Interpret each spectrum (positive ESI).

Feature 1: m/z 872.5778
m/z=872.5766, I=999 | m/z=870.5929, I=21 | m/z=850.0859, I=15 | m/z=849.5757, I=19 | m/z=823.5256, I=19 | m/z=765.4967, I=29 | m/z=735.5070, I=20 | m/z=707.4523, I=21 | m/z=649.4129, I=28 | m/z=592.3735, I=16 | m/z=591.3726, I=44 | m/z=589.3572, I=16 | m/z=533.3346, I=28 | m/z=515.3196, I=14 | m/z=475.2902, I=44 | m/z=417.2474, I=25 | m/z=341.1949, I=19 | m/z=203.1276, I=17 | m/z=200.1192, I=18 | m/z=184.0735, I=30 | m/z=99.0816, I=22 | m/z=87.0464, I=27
Ion formula probably C50H83NO9P+. A better scan would help confirm this. RT = 657 s

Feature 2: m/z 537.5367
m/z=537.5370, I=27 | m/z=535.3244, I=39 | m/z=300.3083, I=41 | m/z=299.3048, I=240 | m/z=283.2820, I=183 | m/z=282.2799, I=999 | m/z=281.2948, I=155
[M+H]+ of C34H68N2O2; a weak lead is N-[2-(hexadecanoylamino)ethyl]hexadecanamide, CCCCCCCCCCCCCCCC(=O)NCCNC(=O)CCCCCCCCCCCCCCC or something close to it. Likely class: Fatty Acyls. Estimated probability 0.68. RT = 717 s.
Fragment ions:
- m/z 281.2948 C18H37N2+
- m/z 282.2799 C18H36NO+
- m/z 299.3048 C18H39N2O+
- m/z 537.5370 C34H69N2O2+ precursor
Candidates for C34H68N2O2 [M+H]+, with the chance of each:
- N-[2-(hexadecanoylamino)ethyl]hexadecanamide, CCCCCCCCCCCCCCCC(=O)NCCNC(=O)CCCCCCCCCCCCCCC 0.68
- something else 0.32

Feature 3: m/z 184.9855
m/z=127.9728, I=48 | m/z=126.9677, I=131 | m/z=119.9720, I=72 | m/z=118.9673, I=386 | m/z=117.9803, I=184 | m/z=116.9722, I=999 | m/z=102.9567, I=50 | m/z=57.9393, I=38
Reads as inorganic or metal-containing ion. Estimated probability 0.80. RT = 695 s

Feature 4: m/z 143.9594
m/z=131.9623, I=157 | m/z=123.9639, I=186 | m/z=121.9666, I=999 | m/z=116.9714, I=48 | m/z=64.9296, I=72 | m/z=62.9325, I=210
Reads as inorganic or metal-containing ion. Estimated probability 0.80. RT = 693 s

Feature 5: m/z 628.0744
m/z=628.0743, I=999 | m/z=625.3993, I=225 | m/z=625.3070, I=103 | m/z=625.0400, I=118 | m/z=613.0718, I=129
Reads as inorganic or metal-containing ion. A better scan would help confirm this. Estimated probability 0.72. RT = 680 s

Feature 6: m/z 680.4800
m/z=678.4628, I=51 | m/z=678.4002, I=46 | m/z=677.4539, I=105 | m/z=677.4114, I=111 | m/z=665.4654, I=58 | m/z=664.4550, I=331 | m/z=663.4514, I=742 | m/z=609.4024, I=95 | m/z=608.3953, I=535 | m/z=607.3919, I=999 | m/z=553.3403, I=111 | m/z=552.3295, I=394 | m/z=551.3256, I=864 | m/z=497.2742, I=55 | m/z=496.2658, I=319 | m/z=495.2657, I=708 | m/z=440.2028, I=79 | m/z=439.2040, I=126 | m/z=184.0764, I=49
Ion formula probably C42H67NO4P+. A better scan would help confirm this. RT = 711 s

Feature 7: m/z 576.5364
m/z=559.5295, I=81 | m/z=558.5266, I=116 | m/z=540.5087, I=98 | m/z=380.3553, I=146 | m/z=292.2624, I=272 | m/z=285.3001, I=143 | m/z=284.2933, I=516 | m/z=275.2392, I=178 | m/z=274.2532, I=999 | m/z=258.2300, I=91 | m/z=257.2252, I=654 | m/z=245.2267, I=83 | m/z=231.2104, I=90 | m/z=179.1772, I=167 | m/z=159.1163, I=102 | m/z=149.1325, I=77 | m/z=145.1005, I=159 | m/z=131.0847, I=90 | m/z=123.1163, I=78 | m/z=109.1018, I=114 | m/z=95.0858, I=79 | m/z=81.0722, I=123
Ion formula probably C37H70NO3+. A better scan would help confirm this. RT = 689 s

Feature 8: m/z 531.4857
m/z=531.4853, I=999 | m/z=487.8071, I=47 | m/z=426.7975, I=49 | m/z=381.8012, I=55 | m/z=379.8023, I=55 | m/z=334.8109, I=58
The ion is C32H64N2NaO2+. This ion alone may not settle the call. RT = 671 s

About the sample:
Source given for the study: food metagenome
Mass spectrometer: maXis
Method: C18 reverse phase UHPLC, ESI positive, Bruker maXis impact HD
Material: Butterfish_raw
Setting: solid material, frozen
Extract: ethanol-water (19:1)
Data set: GFOP - Food - Beverage - Data set 1
Keywords: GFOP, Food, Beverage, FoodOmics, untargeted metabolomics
